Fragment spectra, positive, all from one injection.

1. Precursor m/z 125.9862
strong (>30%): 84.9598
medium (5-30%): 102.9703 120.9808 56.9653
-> Likely calcium adduct ion: CaC3H4NO2+. tR 322 s.

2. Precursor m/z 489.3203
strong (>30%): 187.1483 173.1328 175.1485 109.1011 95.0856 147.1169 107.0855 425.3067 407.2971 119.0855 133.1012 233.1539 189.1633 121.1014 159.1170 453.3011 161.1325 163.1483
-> Precursor loses 2 H2O to 453.3011. Fragments with one fitting formula: 173.1328 C13H17+, 163.1483 C12H19+, 161.1325 C12H17+, 159.1170 C12H15+, 147.1169 C11H15+, 133.1012 C10H13+, 121.1014 C9H13+, 119.0855 C9H11+, 109.1011 C8H13+, 107.0855 C8H11+, 95.0856 C7H11+. Formula: undetermined. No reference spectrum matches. tR 305 s.

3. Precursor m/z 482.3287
strong (>30%): 75.0266 [C3H7S+] 428.2985 [C27H42NOS+ (loss of 3 H2O)] 151.0756 [C9H11O2+] 337.2525 [C24H33O+]
medium (5-30%): 92.0529 [C3H10NS+] 126.0221 [C2H8NO3S+] 319.2415 [C24H31+] 174.0948 [C8H16NOS+] 209.1328 [C16H17+] 446.3112 [C27H44NO2S+ (loss of 2 H2O)] 429.3019 332.1891 [C16H30NO4S+] 213.1642 [C16H21+] 191.1063 [C12H15O2+] 227.1796 [C17H23+] 107.0859 [C8H11+] 109.1016 [C8H13+] 227.1439 [C16H19O+]
-> Tentatively CSCCNC(=O)CCC(C)C1CCC2C3C(O)CC4CC(O)CCC4(C)C3CC(O)C12C or a related isomer (C27H47NO4S, [M+H]+). Class: Steroids and steroid derivatives. tR 307 s.
Candidates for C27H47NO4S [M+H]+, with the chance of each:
CSCCNC(=O)CCC(C)C1CCC2C3C(O)CC4CC(O)CCC4(C)C3CC(O)C12C, p=0.40
CSCCNC(=O)CCC(C)C1CCC2C3C(O)C(O)C4CC(O)CCC4(C)C3CCC12C, p=0.13
not listed, p=0.47

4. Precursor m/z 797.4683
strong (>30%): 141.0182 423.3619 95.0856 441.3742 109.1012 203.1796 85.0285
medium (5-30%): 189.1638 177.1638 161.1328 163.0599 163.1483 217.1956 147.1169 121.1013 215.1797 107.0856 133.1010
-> Fragments with one fitting formula: 163.1483 C12H19+, 161.1328 C12H17+, 147.1169 C11H15+, 133.1010 C10H13+, 121.1013 C9H13+, 109.1012 C8H13+, 107.0856 C8H11+, 95.0856 C7H11+, 85.0285 C4H5O2+. Formula: undetermined. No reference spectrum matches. tR 306 s.

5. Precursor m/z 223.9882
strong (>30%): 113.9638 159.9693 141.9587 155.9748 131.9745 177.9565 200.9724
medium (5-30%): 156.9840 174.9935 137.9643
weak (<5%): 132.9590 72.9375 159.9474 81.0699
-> Reads as inorganic or metal-containing ion. tR 315 s.

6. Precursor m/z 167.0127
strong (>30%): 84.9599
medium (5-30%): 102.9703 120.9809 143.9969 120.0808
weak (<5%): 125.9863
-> Reads as inorganic or metal-containing ion. tR 318 s.

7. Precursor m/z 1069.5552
strong (>30%): 423.3624 [C30H47O+] 145.0496 [C6H9O4+] 85.0285 [C4H5O2+] 127.0390 [C6H7O3+] 141.0182 [C6H5O4+] 95.0856 [C7H11+] 201.1635 [C15H21+]
medium (5-30%): 203.1797 [C15H23+] 405.3512 [C30H45+] 217.1949 [C16H25+] 109.1012 [C8H13+] 177.1638 [C13H21+] 71.0495 [C4H7O+] 129.0546 [C6H9O3+] 189.1638 [C14H21+] 149.1327 [C11H17+] 175.1485 [C13H19+] 135.1168 [C10H15+]
-> Likely Soyasaponin bg, CC1=C(O)C(=O)CC(OC2CC(C)(C)CC3C4=CCC5C6(C)CCC(OC7OC(C(=O)O)C(O)C(O)C7OC7OC(CO)C(O)C(O)C7OC7OC(C)C(O)C(O)C7O)C(C)(CO)C6CCC5(C)C4(C)CCC23C)O1 or a close isomer (C54H84O21, [M+H]+). tR 318 s.
Candidates, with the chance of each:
Soyasaponin bg, CC1=C(O)C(=O)CC(OC2CC(C)(C)CC3C4=CCC5C6(C)CCC(OC7OC(C(=O)O)C(O)C(O)C7OC7OC(CO)C(O)C(O)C7OC7OC(C)C(O)C(O)C7O)C(C)(CO)C6CCC5(C)C4(C)CCC23C)O1 as [M+H]+, p=0.21
Primulic acid, CC1OC(OC2C(OC3CCC4(C)C(CCC5(C)C4CC=C4C6CC(C)(C)CCC6(CO)C(O)CC45C)C3(C)C)OC(C(=O)O)C(OC3OC(COC4OC(CO)C(O)C(O)C4O)C(O)C(O)C3O)C2O)C(O)C(O)C1O as [M+H-2H2O]+, p=0.03
not listed, p=0.76

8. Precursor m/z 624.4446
strong (>30%): 439.3569 421.3470 207.1752 [C14H23O+] 201.1640 [C15H21+] 95.0854 [C7H11+] 457.3670 [C30H49O3+] 189.1637 [C14H21+] 215.1792 [C16H23+]
medium (5-30%): 149.1325 [C11H17+] 175.1483 [C13H19+] 121.1012 [C9H13+] 177.1642 [C13H21+] 109.1010 [C8H13+] 161.1332 [C12H17+] 133.1015 [C10H13+] 205.1592 [C14H21O+] 145.1016 [C11H13+] 147.1171 [C11H15+]
-> C35H62NO8+; most likely C35H58O8 as [M+NH4]+. No structure assigned. Class: Prenol lipids. tR 309 s.
Candidates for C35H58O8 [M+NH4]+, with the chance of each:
CC1(C)CC2C3=CCC4C5(C)CCC(O)C(C)(CO)C5CCC4(C)C3(C)CCC2(C)C(OC2OCC(O)C(O)C2O)C1O, p=0.13
CC1(C)CC2C3=CCC4C5(C)CCC(O)C(C)(CO)C5CCC4(C)C3(C)CCC2(C)C(O)C1OC1OCC(O)C(O)C1O, p=0.05
not listed, p=0.82

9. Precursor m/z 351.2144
strong (>30%): 351.2148 [C18H32NaO5+ (precursor)]
weak (<5%): 201.0860 81.0699 [C6H9+] 109.1012 [C8H13+] 202.0726 69.0704 [C5H9+] 210.0903 223.2039 [C13H28NaO+] 121.1020 [C9H13+] 66.0953
-> The ion is C18H32NaO5+. Another ion of the same compound would help confirm this. tR 312 s.

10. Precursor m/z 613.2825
strong (>30%): 462.2674 337.2527 126.0220 [C2H8NO3S+] 480.2779
medium (5-30%): 319.2422 463.2707 498.2884 209.1327 227.1433 [C16H19O+] 208.0638 [C7H14NO4S+] 338.2559 227.1803 [C17H23+] 159.1169 [C12H15+] 199.1487 [C15H19+] 516.2990 [C26H46NO7S+ (loss of H3NO3S)] 481.2794
weak (<5%): 213.1640 107.0857
-> Tentatively 3-Sulfocholyltaurine, CC(CCC(=O)NCCS(=O)(=O)O)C1CCC2C3C(O)CC4CC(OS(=O)(=O)O)CCC4(C)C3CC(O)C12C or a related isomer (C26H45NO10S2, [M+NH4]+). Class: Steroids and steroid derivatives. tR 319 s.
Candidates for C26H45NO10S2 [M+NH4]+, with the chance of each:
3-Sulfocholyltaurine, CC(CCC(=O)NCCS(=O)(=O)O)C1CCC2C3C(O)CC4CC(OS(=O)(=O)O)CCC4(C)C3CC(O)C12C, p=0.28
CC(CCC(=O)NCCS(=O)(=O)O)C1CCC2C3C(OS(=O)(=O)O)CC4CC(O)CCC4(C)C3CC(O)C12C, p=0.14
CC(CCC(=O)NCCS(=O)(=O)O)C1CCC2C3C(O)CC4CC(O)CCC4(C)C3CC(OS(=O)(=O)O)C12C (in silico), p=0.03
not listed, p=0.55

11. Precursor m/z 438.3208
strong (>30%): 355.2636 [C24H35O2+ (loss of CH9NO3)]
medium (5-30%): 373.2744 [C24H37O3+ (loss of CH7NO2)] 356.2669 95.0856 [C7H11+] 147.1170 [C11H15+] 159.1171 [C12H15+] 213.1633 [C16H21+] 121.1013 [C9H13+] 81.0700 [C6H9+] 199.1484 [C15H19+] 119.0855 [C9H11+] 107.0855 [C8H11+] 109.1013 [C8H13+] 161.1326 [C12H17+] 145.1012 [C11H13+] 337.2533 [C24H33O+] 133.1015 [C10H13+] 135.1169 [C10H15+]
-> Ion formula probably C25H44NO5+. tR 310 s.

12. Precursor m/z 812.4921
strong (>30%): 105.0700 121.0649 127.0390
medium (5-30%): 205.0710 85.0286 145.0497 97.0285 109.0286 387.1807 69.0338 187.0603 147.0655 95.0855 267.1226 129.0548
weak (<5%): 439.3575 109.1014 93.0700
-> C43H71O14+; most likely C43H70O14 as [M+H]+. No structure assigned. What was isolated is the M+1 isotope of that ion. tR 303 s.

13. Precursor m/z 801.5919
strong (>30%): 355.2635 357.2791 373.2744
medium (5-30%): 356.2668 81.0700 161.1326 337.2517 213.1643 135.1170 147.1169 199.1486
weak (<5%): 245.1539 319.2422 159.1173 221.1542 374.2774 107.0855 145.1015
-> Fragments with one fitting formula: 161.1326 C12H17+, 147.1169 C11H15+, 135.1170 C10H15+, 81.0700 C6H9+. Formula: undetermined. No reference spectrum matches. tR 305 s.

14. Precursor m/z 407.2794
strong (>30%): 353.2478 [C24H33O2+ (loss of 3 H2O)] 371.2589 [C24H35O3+ (loss of 2 H2O)] 335.2372 [C24H31O+ (loss of H8O4)]
medium (5-30%): 355.2653 95.0855 [C7H11+] 126.0222 114.0912 157.1012 [C12H13+] 81.0701 [C6H9+] 109.1012 [C8H13+] 159.1165 [C12H15+] 147.1172 [C11H15+] 373.2735 131.1181 121.1012 [C9H13+] 105.0699 [C8H9+] 145.1014 [C11H13+] 133.1015 [C10H13+]
-> C24H39O5+; most likely C24H38O5 as [M+H]+. No structure assigned. Class: Steroids and steroid derivatives. tR 312 s.
Candidates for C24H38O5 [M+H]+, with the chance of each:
3-Dehydrocholic acid, CC(CCC(=O)O)C1CCC2C3C(O)CC4CC(=O)CCC4(C)C3CC(O)C12C, p=0.18
6alpha,7alpha-Dihydroxy-3-oxo-5beta-cholan-24-oic Acid, CC(CCC(=O)O)C1CCC2C3C(O)C(O)C4CC(=O)CCC4(C)C3CCC12C, p=0.08
CC(CCC(=O)O)C1CCC2C3C(O)CC4CC(O)CCC4(C)C3C(=O)CC12C, p=0.04
CC(CCC(=O)O)C1CC(=O)C2C3CCC4CC(O)CCC4(C)C3CC(O)C12C, p=0.03
not listed, p=0.67

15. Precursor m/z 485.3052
strong (>30%): 485.3118 [C24H46NaO8+ (precursor)] 151.0755 [C9H11O2+] 393.2609 [C21H38NaO5+ (loss of C3H8O3)] 126.0219
medium (5-30%): 413.3045 115.0367 [C3H8NaO3+] 414.3072 121.1014 [C9H13+] 95.0856 [C7H11+] 85.0285 [C4H5O2+] 135.1166 [C10H15+] 145.1011 [C11H13+] 162.1126 91.9265 431.3138 109.1015 [C8H13+] 191.1069 [C12H15O2+] 107.0852 [C8H11+]
-> Ion formula probably C24H46NaO8+. This scan alone may not settle the call. tR 315 s.

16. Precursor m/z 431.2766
strong (>30%): 431.2771 [C24H40NaO5+ (precursor)] 105.0700 [C8H9+]
medium (5-30%): 121.0649 [C8H9O+]
weak (<5%): 129.0544 [C6H9O3+] 85.0284 [C4H5O2+] 147.0654 [C6H11O4+] 93.0699 [C7H9+] 69.0339 [C4H5O+] 387.1811 111.0442 95.0856
-> Tentatively cholic acid, CC(CCC(=O)O)C1CCC2C3C(O)CC4CC(O)CCC4(C)C3CC(O)C12C or a related isomer (C24H40O5, [M+Na]+). This scan alone may not settle the call. tR 306 s.
Candidates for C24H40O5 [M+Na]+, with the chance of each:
cholic acid, CC(CCC(=O)O)C1CCC2C3C(O)CC4CC(O)CCC4(C)C3CC(O)C12C, p=0.09
Muricholic acid, CC(CCC(=O)O)C1CCC2C3C(O)C(O)C4CC(O)CCC4(C)C3CCC12C, p=0.07
6a,12a-Dihydroxylithocholic acid, CC(CCC(=O)O)C1CCC2C3CC(O)C4CC(O)CCC4(C)C3CC(O)C12C, p=0.06
3alpha,11beta,12beta-Trihydroxy-5beta-cholan-24-oic Acid, CC(CCC(=O)O)C1CCC2C3CCC4CC(O)CCC4(C)C3C(O)C(O)C12C, p=0.05
1,3,12-Trihydroxycholan-24-oic acid, CC(CCC(=O)O)C1CCC2C3CCC4CC(O)CC(O)C4(C)C3CC(O)C12C, p=0.04
not listed, p=0.69

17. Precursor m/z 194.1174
strong (>30%): 194.1176 [C11H16NO2+ (precursor)] 135.0441 [C8H7O2+ (loss of C3H9N)]
medium (5-30%): 58.0656 [C3H8N+]
weak (<5%): 107.0489 [C7H7O+ (loss of C4H9NO)] 89.0595
-> [M]+ of C11H16NO2; best candidate, uncertain: (4-carboxyphenyl)methyl-trimethylazanium, C[N+](C)(C)Cc1ccc(C(=O)O)cc1. tR 322 s.
Candidates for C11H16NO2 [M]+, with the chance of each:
(4-carboxyphenyl)methyl-trimethylazanium, C[N+](C)(C)Cc1ccc(C(=O)O)cc1, p=0.58
(3-carboxyphenyl)methyl-trimethylazanium, C[N+](C)(C)Cc1cccc(C(=O)O)c1, p=0.06
not listed, p=0.36

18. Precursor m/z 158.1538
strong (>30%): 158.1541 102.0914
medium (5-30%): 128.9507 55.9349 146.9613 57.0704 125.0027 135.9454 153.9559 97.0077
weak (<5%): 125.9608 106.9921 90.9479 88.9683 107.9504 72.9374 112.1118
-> C9H20NO+; most likely C9H19NO as [M+H]+. No structure assigned. tR 304 s.

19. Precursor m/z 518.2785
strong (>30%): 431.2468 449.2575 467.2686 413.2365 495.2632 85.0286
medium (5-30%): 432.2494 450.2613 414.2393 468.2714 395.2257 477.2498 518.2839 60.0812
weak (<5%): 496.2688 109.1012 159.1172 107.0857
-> Fragments with one fitting formula: 85.0286 C4H5O2+, 60.0812 C3H10N+. Formula candidates: C25H44NO8S+ 0.21. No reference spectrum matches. tR 321 s.

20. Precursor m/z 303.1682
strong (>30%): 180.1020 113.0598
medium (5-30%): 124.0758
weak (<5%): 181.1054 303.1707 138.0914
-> Fragments with one fitting formula: 124.0758 C7H10NO+, 113.0598 C6H9O2+. Formula: undetermined. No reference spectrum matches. tR 306 s.

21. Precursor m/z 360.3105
strong (>30%): 95.0854 [C7H11+] 81.0701 [C6H9+] 135.1170 [C10H15+] 109.1012 [C8H13+] 119.0859 [C9H11+] 148.1205 93.0701 [C7H9+] 136.1200 67.0548 [C5H7+] 110.1044
medium (5-30%): 263.1904 147.1170 [C11H15+] 107.0856 [C8H11+] 121.1011 [C9H13+] 133.1010 [C10H13+] 108.0891 69.0702 [C5H9+] 150.1362
-> Ion formula probably C20H42NO4+. This scan alone may not settle the call. tR 319 s.

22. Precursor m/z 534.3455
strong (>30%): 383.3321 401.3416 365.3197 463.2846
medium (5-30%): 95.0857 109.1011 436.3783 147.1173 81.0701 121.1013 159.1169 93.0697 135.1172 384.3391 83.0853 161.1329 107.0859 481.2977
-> C27H52NO7S+; most likely C27H48O7S as [M+NH4]+. No structure assigned. tR 314 s.

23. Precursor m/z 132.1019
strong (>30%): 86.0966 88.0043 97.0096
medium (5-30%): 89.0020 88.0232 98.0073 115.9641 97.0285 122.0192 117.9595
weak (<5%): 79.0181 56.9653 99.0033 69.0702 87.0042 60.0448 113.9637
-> C6H14NO2+; most likely C6H13NO2 as [M+H]+. No structure assigned. Some main peaks are unassigned, so the spectrum may be mixed. tR 323 s.

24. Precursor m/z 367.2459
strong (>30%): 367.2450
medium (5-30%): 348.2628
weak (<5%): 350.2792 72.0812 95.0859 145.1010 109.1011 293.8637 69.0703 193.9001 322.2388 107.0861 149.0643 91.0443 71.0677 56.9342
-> Fragments with one fitting formula: 145.1010 C11H13+, 109.1011 C8H13+, 107.0861 C8H11+, 95.0859 C7H11+, 72.0812 C4H10N+, 69.0703 C5H9+. Formula: undetermined. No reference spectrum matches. tR 308 s.

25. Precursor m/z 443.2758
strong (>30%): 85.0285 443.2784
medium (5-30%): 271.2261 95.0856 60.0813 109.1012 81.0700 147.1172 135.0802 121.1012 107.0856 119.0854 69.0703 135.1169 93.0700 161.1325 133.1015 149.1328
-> Fragments with one fitting formula: 161.1325 C12H17+, 149.1328 C11H17+, 147.1172 C11H15+, 135.1169 C10H15+, 133.1015 C10H13+, 121.1012 C9H13+, 119.0854 C9H11+, 109.1012 C8H13+, 107.0856 C8H11+, 95.0856 C7H11+, 93.0700 C7H9+, 85.0285 C4H5O2+, 81.0700 C6H9+, 69.0703 C5H9+, 60.0813 C3H10N+. Formula candidates: C22H39N2O7+ 0.23. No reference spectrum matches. tR 323 s.
